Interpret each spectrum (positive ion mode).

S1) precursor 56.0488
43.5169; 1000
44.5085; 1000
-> Tentative composition C3H6N+. Possibly formed in the source. Much of the strong signal is not assigned to this ion. Eluted at 1.7 min. Energy setting: 20.

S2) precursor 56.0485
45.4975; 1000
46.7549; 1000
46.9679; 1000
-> Tentative composition C3H6N+. Possibly formed in the source. Eluted at 1.7 min. Energy setting: 20.

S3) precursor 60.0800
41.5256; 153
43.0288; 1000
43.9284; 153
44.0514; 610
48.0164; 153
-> The ion is C3H10N+. A better scan would help confirm this. Much of the strong signal is not assigned to this ion. Eluted at 1.7 min. Energy setting: 20.

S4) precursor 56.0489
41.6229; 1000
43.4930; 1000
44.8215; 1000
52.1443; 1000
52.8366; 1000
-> Tentative composition C3H6N+. Possibly formed in the source. Much of the strong signal is not assigned to this ion. Eluted at 1.7 min. Energy setting: 20.

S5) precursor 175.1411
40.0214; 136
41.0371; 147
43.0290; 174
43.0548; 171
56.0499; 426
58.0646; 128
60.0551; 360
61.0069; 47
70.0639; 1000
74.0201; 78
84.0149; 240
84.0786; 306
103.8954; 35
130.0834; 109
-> Tentative composition C8H19N2O2+. A better scan would help confirm this. Estimated probability 0.88. Eluted at 1.7 min. Energy setting: 20.
Assigned peaks: 41.0371 C3H5+; 43.0548 C3H7+; 56.0499 C3H6N+; 58.0646 C3H8N+; 70.0639 C4H8N+; 84.0786 C5H10N+

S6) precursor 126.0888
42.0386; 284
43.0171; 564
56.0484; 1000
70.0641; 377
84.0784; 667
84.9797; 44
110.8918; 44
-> Losses from the precursor: C2H2O to 84.0784. By mass alone: 70.0641 C4H8N+, 56.0484 C3H6N+, 43.0171 C2H3O+. Commonly read as 70.0641 (proline immonium), though other structures fit. Eluted at 1.7 min. Energy setting: 20.

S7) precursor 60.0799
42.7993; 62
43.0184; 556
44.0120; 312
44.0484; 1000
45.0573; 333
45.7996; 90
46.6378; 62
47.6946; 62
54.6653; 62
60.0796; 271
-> The ion is C3H10N+. Possibly formed in the source. Estimated probability 0.98. Eluted at 1.7 min. Energy setting: 20.
Assigned peaks: 44.0484 C2H6N+; 60.0796 precursor

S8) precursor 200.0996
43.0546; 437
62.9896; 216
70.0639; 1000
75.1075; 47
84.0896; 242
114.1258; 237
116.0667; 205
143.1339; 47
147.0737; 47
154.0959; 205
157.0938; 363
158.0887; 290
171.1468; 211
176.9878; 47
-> Tentative composition C8H14N3O3+. A better scan would help confirm this. Much of the strong signal is not assigned to this ion. Eluted at 1.7 min. Energy setting: 20.

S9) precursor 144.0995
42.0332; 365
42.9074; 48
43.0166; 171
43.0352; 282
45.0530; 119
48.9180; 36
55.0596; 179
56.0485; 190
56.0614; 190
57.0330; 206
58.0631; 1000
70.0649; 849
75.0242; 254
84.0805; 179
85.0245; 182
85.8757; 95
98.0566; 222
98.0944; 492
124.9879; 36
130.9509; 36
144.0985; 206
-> Tentative composition C7H14NO2+. Estimated probability 0.76. Eluted at 1.7 min. Energy setting: 20.
Assigned peaks: 42.0332 C2H4N+; 43.0166 C2H3O+; 56.0485 C3H6N+; 57.0330 C3H5O+; 58.0631 C3H8N+; 70.0649 C4H8N+; 84.0805 C5H10N+; 98.0944 C6H12N+

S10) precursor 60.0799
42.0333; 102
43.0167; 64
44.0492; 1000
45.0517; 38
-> The ion is C3H10N+. A better scan would help confirm this. Estimated probability 0.98. Eluted at 1.7 min. Energy setting: 20.
Assigned peaks: 44.0492 C2H6N+
Chance of each structure for C3H9N [M+H]+: Trimethylamine, CN(C)C: 14%; Isopropylamine, CC(C)N: 13%; Ethylmethylamine, CCNC: 7%; Propylamine, CCCN: 4%; not listed: 62%

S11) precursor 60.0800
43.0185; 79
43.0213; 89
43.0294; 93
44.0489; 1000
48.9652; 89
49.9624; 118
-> Tentative composition C3H10N+. Possibly formed in the source. Estimated probability 0.64. Eluted at 1.7 min. Energy setting: 20.
Assigned peaks: 44.0489 C2H6N+

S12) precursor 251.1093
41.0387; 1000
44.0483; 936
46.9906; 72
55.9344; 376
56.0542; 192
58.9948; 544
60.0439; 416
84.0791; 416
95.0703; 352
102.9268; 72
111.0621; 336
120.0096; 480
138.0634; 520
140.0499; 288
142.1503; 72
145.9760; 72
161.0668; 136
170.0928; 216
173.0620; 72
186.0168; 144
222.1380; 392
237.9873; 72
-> Tentative composition C11H15N4O3+. Another ion of the same compound would help confirm this. Estimated probability 0.54. Eluted at 1.8 min. Energy setting: 20.
Assigned peaks: 41.0387 C3H5+; 44.0483 C2H6N+; 60.0439 C2H6NO+; 84.0791 C5H10N+; 140.0499 C10H6N+; 161.0668 C4H9N4O3+

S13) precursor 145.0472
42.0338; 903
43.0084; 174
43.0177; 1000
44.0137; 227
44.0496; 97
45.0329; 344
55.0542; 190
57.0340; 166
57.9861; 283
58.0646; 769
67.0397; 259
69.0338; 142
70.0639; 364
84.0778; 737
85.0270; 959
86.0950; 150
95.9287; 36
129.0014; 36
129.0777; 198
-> Losses from the precursor: C2H4O2 to 85.0270. By mass alone: 45.0329 C2H5O+, 42.0338 C2H4N+. Eluted at 1.8 min. Energy setting: 20.

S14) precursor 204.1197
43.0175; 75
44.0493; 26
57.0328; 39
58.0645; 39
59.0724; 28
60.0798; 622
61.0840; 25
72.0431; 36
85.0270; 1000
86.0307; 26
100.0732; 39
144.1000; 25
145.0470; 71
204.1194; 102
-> [M]+ of C9H18NO4; a weak lead is Acetylcarnitine, CC(=O)OC(CC(=O)O)C[N+](C)(C)C or something close to it. Likely class: Fatty Acyls. Estimated probability 0.67. Eluted at 1.8 min. Energy setting: 20.
Assigned peaks: 43.0175 C2H3O+; 60.0798 C3H10N+; 85.0270 C4H5O2+; 145.0470 C6H9O4+
Chance of each structure for C9H18NO4 [M+H]+: Acetylcarnitine, CC(=O)OC(CC(=O)O)C[N+](C)(C)C: 30%; not listed: 70%

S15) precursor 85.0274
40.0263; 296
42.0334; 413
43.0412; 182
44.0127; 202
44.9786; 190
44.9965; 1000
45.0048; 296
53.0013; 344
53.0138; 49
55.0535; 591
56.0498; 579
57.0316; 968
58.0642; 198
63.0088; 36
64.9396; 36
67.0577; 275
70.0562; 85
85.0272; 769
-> The ion is C4H5O2+. Possibly formed in the source. Eluted at 1.8 min. Energy setting: 20.

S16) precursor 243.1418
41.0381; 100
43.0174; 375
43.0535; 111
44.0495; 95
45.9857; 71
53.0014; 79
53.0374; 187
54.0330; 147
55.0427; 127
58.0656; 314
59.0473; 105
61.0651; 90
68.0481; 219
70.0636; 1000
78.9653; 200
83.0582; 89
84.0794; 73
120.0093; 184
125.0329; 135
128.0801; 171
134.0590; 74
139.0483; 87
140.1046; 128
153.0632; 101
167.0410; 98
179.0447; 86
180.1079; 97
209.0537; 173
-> By mass alone: 84.0794 C5H10N+, 70.0636 C4H8N+, 61.0651 C3H9O+, 59.0473 C3H7O+, 58.0656 C3H8N+, 54.0330 C3H4N+, 44.0495 C2H6N+, 43.0535 C3H7+, 43.0174 C2H3O+, 41.0381 C3H5+. Commonly read as 70.0636 (proline immonium), though other structures fit. Formula candidates: C10H19N4O3+, score 0.37. Eluted at 1.8 min. Energy setting: 20.

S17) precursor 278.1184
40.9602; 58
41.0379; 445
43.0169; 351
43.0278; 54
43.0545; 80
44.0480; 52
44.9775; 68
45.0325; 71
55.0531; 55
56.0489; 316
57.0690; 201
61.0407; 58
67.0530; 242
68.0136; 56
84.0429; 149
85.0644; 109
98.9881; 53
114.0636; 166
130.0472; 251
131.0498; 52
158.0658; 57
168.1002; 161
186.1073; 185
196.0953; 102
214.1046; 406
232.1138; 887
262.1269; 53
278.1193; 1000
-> Ion C11H20NO7+, likely [M+H]+ of C11H19NO7; structure open. A better scan would help confirm this. Estimated probability 0.91. Eluted at 1.8 min. Energy setting: 20.
Assigned peaks: 41.0379 C3H5+; 43.0169 C2H3O+; 43.0545 C3H7+; 44.0480 C2H6N+; 45.0325 C2H5O+; 55.0531 C4H7+; 56.0489 C3H6N+; 57.0690 C4H9+; 67.0530 C5H7+; 68.0136 C3H2NO+; 84.0429 C4H6NO+; 85.0644 C5H9O+; 168.1002 C9H14NO2+; 196.0953 C10H14NO3+; 214.1046 C10H16NO4+; 278.1193 precursor

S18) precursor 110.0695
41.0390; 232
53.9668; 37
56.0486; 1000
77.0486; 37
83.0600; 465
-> Tentative composition C5H8N3+. Estimated probability 0.54. Eluted at 1.8 min. Energy setting: 20.
Assigned peaks: 41.0390 C3H5+; 56.0486 C3H6N+; 83.0600 C4H7N2+
Chance of each structure for C5H7N3 [M+H]+: pyridine-2,5-diamine, Nc1ccc(N)nc1: 12%; not listed: 88%

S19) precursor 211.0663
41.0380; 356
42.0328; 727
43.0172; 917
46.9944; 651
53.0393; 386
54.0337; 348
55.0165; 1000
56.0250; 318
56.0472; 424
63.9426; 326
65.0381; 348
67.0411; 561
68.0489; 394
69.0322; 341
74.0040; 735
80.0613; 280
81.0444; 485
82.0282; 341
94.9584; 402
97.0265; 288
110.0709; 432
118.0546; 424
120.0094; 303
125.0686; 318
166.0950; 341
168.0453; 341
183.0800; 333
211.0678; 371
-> By mass alone: 55.0165 C3H3O+, 54.0337 C3H4N+, 53.0393 C4H5+, 43.0172 C2H3O+, 42.0328 C2H4N+, 41.0380 C3H5+. Eluted at 1.8 min. Energy setting: 20.

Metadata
Source: Homo sapiens
Instrument: Bruker TIMS tof MS
Sample: material: urine; extract: untreated raw urine; sample source: Urine; chromatography: Reversed phase; Bruker Intensity Solo 1.8 C18-2 (2.1 × 100 mm 1.8 μm 90 Å); factor: Metabolite peak Area
Study: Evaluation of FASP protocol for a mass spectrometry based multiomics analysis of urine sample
